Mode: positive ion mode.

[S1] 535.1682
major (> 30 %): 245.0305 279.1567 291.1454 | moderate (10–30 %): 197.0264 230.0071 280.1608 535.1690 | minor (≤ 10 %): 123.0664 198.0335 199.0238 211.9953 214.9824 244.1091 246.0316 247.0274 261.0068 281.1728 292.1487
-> Ranked ion formulas (unconfirmed): C24H31N4O6S2+ (score 0.13, explains 100%). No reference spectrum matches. Retention time: 447 s.

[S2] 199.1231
major (> 30 %): 199.1228 [C13H15N2+ precursor] | moderate (10–30 %): 91.0542 [C7H7+ (loss of C6H8N2)] | minor (≤ 10 %): 80.0494 [C5H6N+ (loss of C8H9N)] 95.0864 [C7H11+ (loss of C6H4N2)] 115.0541 [C9H7+ (loss of C4H8N2)] 184.1008
-> C13H15N2+; most likely C13H14N2 as [M+H]+. No structure assigned. Retention time: 449 s.
Possible structures for C13H14N2 [M+H]+ (probability): N'-Benzyl-N'-methyl-2-aminopyridine, CN(Cc1ccccc1)c1ccccn1 0.22; N'-benzyl-1-cyclopenta-1,2,4-trien-1-ylmethanediamine, NC(NCc1ccccc1)C1=C=CC=C1 0.12; 5-benzyl-1,2,3,6-tetrahydropyridine-4-carbonitrile, N#CC1=C(Cc2ccccc2)CNCC1 0.04; something else 0.62

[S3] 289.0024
major (> 30 %): 211.9962 [C9H8O2S2+•] 261.0070 [C10H13O2S3+ (loss of CO)] | moderate (10–30 %): 199.0246 [C9H11OS2+ (loss of C2H2O2S)] 213.0018 216.0107 224.2369 227.0197 [C10H11O2S2+ (loss of CH2OS)] 230.9609 [C8H7O2S3+ (loss of C3H6O)] 244.0428 245.9844 [C9H10O2S3+•] 262.0099 263.0042 270.2419 | minor (≤ 10 %): 95.0863 [C7H11+ (loss of C4H2O3S3)] 123.0258 [C7H7S+ (loss of C4H6O3S2)] 124.0344 138.0494 171.0301 [C8H11S2+ (loss of C3H2O3S)] 184.0017 214.0088 261.0980 270.2077
-> C11H13O3S3+; most likely C11H12O3S3 as [M+H]+. No structure assigned. Retention time: 449 s.
Possible structures for C11H14O4S3 [M+H-H2O]+ (probability): CSc1c(O)c(SC)c(SC)c(O)c1CC(=O)O 0.11; something else 0.89

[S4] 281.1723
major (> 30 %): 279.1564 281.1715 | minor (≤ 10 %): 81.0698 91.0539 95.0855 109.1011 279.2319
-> C14H26NaO4+; most likely C14H26O4 as [M+Na]+. No structure assigned. Retention time: 450 s.

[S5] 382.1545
major (> 30 %): 182.0494 [C6H8N5S+] 250.1122 [C11H16N5S+ (piece *n1cnc2c(NCC=C(C)C)nc(SC)nc21)] 382.1535 [C16H24N5O4S+ precursor] | moderate (10–30 %): 194.0494 [C7H8N5S+ (loss of C9H16O4)] | minor (≤ 10 %): 134.0462 [C5H4N5+] 183.0520 184.0449 204.0109 251.1146 380.2810
-> Likely CSc1nc(NCC=C(C)C)c2ncn(C3OC(CO)C(O)C3O)c2n1 (C16H23N5O4S, [M+H]+). Retention time: 450 s.
Possible structures for C16H23N5O4S [M+H]+ (probability): CSc1nc(NCC=C(C)C)c2ncn(C3OC(CO)C(O)C3O)c2n1 0.77; something else 0.23

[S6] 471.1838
major (> 30 %): 471.1831 [C20H32NaO11+ precursor] | moderate (10–30 %): 195.0624 [C8H12NaO4+] 213.0739 [C8H14NaO5+] 281.0998 [C12H18NaO6+ (loss of C8H14O5)] | minor (≤ 10 %): 282.1037 299.1107 [C12H20NaO7+ (loss of C8H12O4)] 367.1356 [C16H24NaO8+ (loss of C4H8O3)] 385.1470 [C16H26NaO9+ (loss of C4H6O2)]
-> Likely CC(O)CC(=O)OC(C)CC(=O)OC(C)CC(=O)OC(C)CC(=O)OC(C)CC(=O)O (C20H32O11, [M+Na]+). Retention time: 451 s.
Possible structures for C20H32O11 [M+Na]+ (probability): CC(O)CC(=O)OC(C)CC(=O)OC(C)CC(=O)OC(C)CC(=O)OC(C)CC(=O)O 0.78; something else 0.22

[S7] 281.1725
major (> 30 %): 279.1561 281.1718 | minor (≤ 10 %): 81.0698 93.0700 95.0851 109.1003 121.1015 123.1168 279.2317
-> C14H26NaO4+; most likely C14H26O4 as [M+Na]+. No structure assigned. Retention time: 451 s.

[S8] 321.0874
major (> 30 %): 247.0866 [C16H11N2O+ (loss of C2H2O3)] 321.0865 [C18H13N2O4+ precursor] | moderate (10–30 %): 248.0900 303.0767 [C18H11N2O3+ (loss of H2O)] | minor (≤ 10 %): 257.0702 [C17H9N2O+ (loss of CH2O2 + H2O)] 275.0825 304.0787
-> C18H13N2O4+; most likely C18H12N2O4 as [M+H]+. No structure assigned. Retention time: 451 s.

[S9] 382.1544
major (> 30 %): 182.0495 [C6H8N5S+] 250.1122 [C11H16N5S+ (piece *n1cnc2c(NCC=C(C)C)nc(SC)nc21)] 382.1542 [C16H24N5O4S+ precursor] | moderate (10–30 %): 194.0494 [C7H8N5S+ (loss of C9H16O4)] | minor (≤ 10 %): 134.0451 176.0172 183.0524 184.0458 195.0524 204.0114 [C10H6NO2S+ (loss of C6H18N4O2)] 251.1150
-> Likely CSc1nc(NCC=C(C)C)c2ncn(C3OC(CO)C(O)C3O)c2n1 (C16H23N5O4S, [M+H]+). Class: Purine nucleosides. Retention time: 452 s.
Possible structures for C16H23N5O4S [M+H]+ (probability): CSc1nc(NCC=C(C)C)c2ncn(C3OC(CO)C(O)C3O)c2n1 0.74; something else 0.26

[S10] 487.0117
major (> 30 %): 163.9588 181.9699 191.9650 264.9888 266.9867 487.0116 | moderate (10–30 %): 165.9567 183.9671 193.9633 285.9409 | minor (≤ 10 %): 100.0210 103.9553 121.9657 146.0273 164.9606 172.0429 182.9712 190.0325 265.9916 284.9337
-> Likely inorganic or metal-containing ion. Retention time: 452 s.

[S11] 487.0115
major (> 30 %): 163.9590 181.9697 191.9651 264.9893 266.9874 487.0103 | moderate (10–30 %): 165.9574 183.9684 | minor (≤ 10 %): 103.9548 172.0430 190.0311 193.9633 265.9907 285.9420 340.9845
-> Likely inorganic or metal-containing ion. Retention time: 453 s.

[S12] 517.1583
major (> 30 %): 181.0860 [C10H13O3+] 317.0531 [C14H13N4OS2+] 517.1572 [C24H29N4O5S2+ precursor] | moderate (10–30 %): 201.0039 [C8H9O2S2+] 254.0427 291.1451 302.0302 [C15H12NO2S2+] 318.0549 | minor (≤ 10 %): 123.0673 [C5H7N4+] 180.9961 [C8H5O3S+] 182.0896 232.0961 [C13H14NO3+] 319.0478
-> Best ion formula, uncertain: C24H29N4O5S2+. Retention time: 454 s.

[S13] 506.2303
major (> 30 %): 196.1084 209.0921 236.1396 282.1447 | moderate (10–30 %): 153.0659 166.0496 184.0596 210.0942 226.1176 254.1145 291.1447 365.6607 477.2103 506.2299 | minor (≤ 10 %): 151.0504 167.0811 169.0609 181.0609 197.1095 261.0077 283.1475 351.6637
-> Low-mass fragments fit 169.0609 C7H9N2O3+, 153.0659 C7H9N2O2+. No formula scored well. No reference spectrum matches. Retention time: 456 s.

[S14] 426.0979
major (> 30 %): 146.0269 [C5H8NO2S+] 172.0428 [C7H10NO2S+] 175.0864 [C10H11N2O+] 190.0322 [C10H8NOS+] 221.0749 [C11H13N2OS+] 426.0970 [C18H24N3O3S3+ precursor] | moderate (10–30 %): 162.0402 [C6H12NS2+] 206.0301 [C7H12NO2S2+] 291.0625 [C14H15N2OS2+ (loss of C4H9NO2S)] | minor (≤ 10 %): 94.0654 [C6H8N+] 100.0212 [C4H6NS+] 102.0370 [C4H8NS+] 113.0296 114.0370 [C5H8NS+] 128.0536 [C6H10NS+] 143.0650 146.0101 [C5H8NS2+] 173.0461 187.0883 191.0347 247.0566 293.0761
-> C18H24N3O3S3+; most likely C18H23N3O3S3 as [M+H]+. No structure assigned. Retention time: 458 s.
Possible structures for C18H23N3O3S3 [M+H]+ (probability): CN1C(C(=O)O)CSC1C1CSC(C2CSC(c3ccccc3O)=N2)N1C (in silico) 0.15; something else 0.85

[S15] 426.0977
major (> 30 %): 146.0268 [C5H8NO2S+] 172.0428 [C7H10NO2S+] 175.0862 [C10H11N2O+] 190.0324 [C10H8NOS+] 221.0746 [C11H13N2OS+] 426.0964 [C18H24N3O3S3+ precursor] | moderate (10–30 %): 162.0405 [C6H12NS2+] 206.0304 [C7H12NO2S2+] 291.0611 [C14H15N2OS2+ (loss of C4H9NO2S)] | minor (≤ 10 %): 73.0100 [C3H5S+] 94.0653 [C6H8N+] 100.0207 [C4H6NS+] 114.0367 [C5H8NS+] 128.0531 [C6H10NS+] 144.0488 146.0100 [C5H8NS2+] 173.0461 187.0870 [C11H11N2O+] 191.0363 213.1380 [C14H17N2+] 247.0571 293.0773 [C14H17N2OS2+ (loss of C4H7NO2S)]
-> C18H24N3O3S3+; most likely C18H23N3O3S3 as [M+H]+. No structure assigned. Retention time: 459 s.
Possible structures for C18H23N3O3S3 [M+H]+ (probability): CN1C(C(=O)O)CSC1C1CSC(C2CSC(c3ccccc3O)=N2)N1C (in silico) 0.15; something else 0.85

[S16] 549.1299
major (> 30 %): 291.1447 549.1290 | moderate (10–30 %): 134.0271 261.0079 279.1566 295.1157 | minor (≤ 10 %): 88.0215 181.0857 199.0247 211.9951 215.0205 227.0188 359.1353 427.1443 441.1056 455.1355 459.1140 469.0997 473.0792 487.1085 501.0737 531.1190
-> Neutral losses: H2O to 531.1190. No formula scored well. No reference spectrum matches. Retention time: 460 s.

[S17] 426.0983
major (> 30 %): 146.0270 [C5H8NO2S+] 172.0425 [C7H10NO2S+] 175.0861 [C10H11N2O+] 190.0319 [C10H8NOS+] 221.0739 [C11H13N2OS+] 426.0966 [C18H24N3O3S3+ precursor] | moderate (10–30 %): 162.0407 [C6H12NS2+] 173.0452 206.0305 [C7H12NO2S2+] 291.0614 [C14H15N2OS2+ (loss of C4H9NO2S)] | minor (≤ 10 %): 94.0650 [C6H8N+] 100.0212 [C4H6NS+] 102.0372 [C4H8NS+] 126.0382 128.0526 [C6H10NS+] 144.0488 146.0088 [C5H8NS2+] 176.0896 187.0864 [C11H11N2O+] 191.0352 247.0571 293.0772 [C14H17N2OS2+ (loss of C4H7NO2S)]
-> C18H24N3O3S3+; most likely C18H23N3O3S3 as [M+H]+. No structure assigned. Retention time: 461 s.
Possible structures for C18H23N3O3S3 [M+H]+ (probability): CN1C(C(=O)O)CSC1C1CSC(C2CSC(c3ccccc3O)=N2)N1C (in silico) 0.15; something else 0.85

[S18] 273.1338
major (> 30 %): 69.0331 [C4H5O+] 83.0490 [C5H7O+ (loss of C8H14O5)] 101.0595 [C5H9O2+ (loss of C8H12O4)] | moderate (10–30 %): 87.0437 [C4H7O2+ (loss of C9H14O4)] 169.0858 [C9H13O3+ (loss of C4H8O3)] | minor (≤ 10 %): 84.0520 102.0625 187.0979
-> C13H21O6+; most likely C13H20O6 as [M+H]+. No structure assigned. Retention time: 462 s.
Possible structures for C13H20O6 [M+H]+ (probability): CC1CCC(=O)OC(C)CC(=O)OC(C)CC(=O)O1 (in silico) 0.15; CC1CC(=O)OC(CCCC2OC(=O)CC(C)O2)O1 0.11; CCC1CC(=O)OC(C)CC(=O)OC(C)CC(=O)O1 0.05; C=C(C)C(=O)OCC(CO)(CO)COC(=O)C(=C)C 0.04; something else 0.65

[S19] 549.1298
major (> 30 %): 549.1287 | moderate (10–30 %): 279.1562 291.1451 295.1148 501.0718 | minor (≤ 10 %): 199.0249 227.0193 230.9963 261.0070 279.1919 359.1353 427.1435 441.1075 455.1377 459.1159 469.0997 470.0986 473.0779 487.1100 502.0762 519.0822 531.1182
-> Neutral losses: H2O to 531.1182. No formula scored well. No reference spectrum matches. Retention time: 463 s.

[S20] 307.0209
major (> 30 %): 203.0276 [C10H7N2OS+ (loss of C3H4O2S)] 219.9880 [C10H6NOS2+ (loss of C3H5NO2)] 261.0147 [C12H9N2OS2+ (loss of CH2O2)] 307.0206 [C13H11N2O3S2+ precursor] | moderate (10–30 %): 141.9780 [C5H4NS2+ (loss of C8H7NO3)] 216.0117 [C11H6NO2S+ (loss of C2H5NOS)] 286.9862 | minor (≤ 10 %): 130.0320 190.0326 [C10H8NOS+ (loss of C3H3NO2S)] 203.0035 204.0299 220.9918 230.9957 258.9913
-> Tentatively O=C(O)C1CSC(c2csc(-c3ccccc3O)n2)=N1 (C13H10N2O3S2, [M+H]+). Retention time: 468 s.
Possible structures for C13H10N2O3S2 [M+H]+ (probability): O=C(O)C1CSC(c2csc(-c3ccccc3O)n2)=N1 0.67; something else 0.33

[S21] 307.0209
major (> 30 %): 203.0276 [C10H7N2OS+ (loss of C3H4O2S)] 219.9885 [C10H6NOS2+ (loss of C3H5NO2)] 307.0210 [C13H11N2O3S2+ precursor] | moderate (10–30 %): 141.9778 [C5H4NS2+ (loss of C8H7NO3)] 261.0157 [C12H9N2OS2+ (loss of CH2O2)] | minor (≤ 10 %): 86.9901 [C3H3OS+] 98.0061 [C4H4NS+] 120.0444 [C7H6NO+ (loss of C6H5NO2S2)] 175.0327 [C9H7N2S+ (loss of C4H4O3S)] 190.0312 [C10H8NOS+ (loss of C3H3NO2S)] 203.0023 204.0304 216.0106 [C11H6NO2S+ (loss of C2H5NOS)] 229.0208 229.0431 [C12H9N2OS+ (loss of CH2O2S)] 230.9975 243.9691 258.9912 262.0185 286.9861
-> Tentatively O=C(O)C1CSC(c2csc(-c3ccccc3O)n2)=N1 (C13H10N2O3S2, [M+H]+). Class: Carboxylic acids and derivatives. Retention time: 469 s.
Possible structures for C13H10N2O3S2 [M+H]+ (probability): O=C(O)C1CSC(c2csc(-c3ccccc3O)n2)=N1 0.68; something else 0.32

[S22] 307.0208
major (> 30 %): 203.0274 [C10H7N2OS+ (loss of C3H4O2S)] 219.9890 [C10H6NOS2+ (loss of C3H5NO2)] 307.0203 [C13H11N2O3S2+ precursor] | moderate (10–30 %): 141.9777 [C5H4NS2+ (loss of C8H7NO3)] 261.0154 [C12H9N2OS2+ (loss of CH2O2)] | minor (≤ 10 %): 86.9901 [C3H3OS+] 100.9515 [C3HS2+] 105.0008 [C3H5O2S+] 120.0449 [C7H6NO+ (loss of C6H5NO2S2)] 175.0327 [C9H7N2S+ (loss of C4H4O3S)] 190.0325 [C10H8NOS+ (loss of C3H3NO2S)] 200.9494 203.0009 204.0284 216.0121 [C11H6NO2S+ (loss of C2H5NOS)] 220.9897 229.0433 [C12H9N2OS+ (loss of CH2O2S)] 230.9971 232.9913 243.9677 258.9919 286.9864
-> Tentatively O=C(O)C1CSC(c2csc(-c3ccccc3O)n2)=N1 (C13H10N2O3S2, [M+H]+). Retention time: 470 s.
Possible structures for C13H10N2O3S2 [M+H]+ (probability): O=C(O)C1CSC(c2csc(-c3ccccc3O)n2)=N1 0.69; something else 0.31

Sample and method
Sample origin: Burkholderia cenocepacia
Acquired on: impact II
Medium: synthetic CF sputum medium (SCFM2)
Strain: K56-2
Genotype: hmgA mutant (pyomelanin-producing)
Method: positive mode, impact II
Study: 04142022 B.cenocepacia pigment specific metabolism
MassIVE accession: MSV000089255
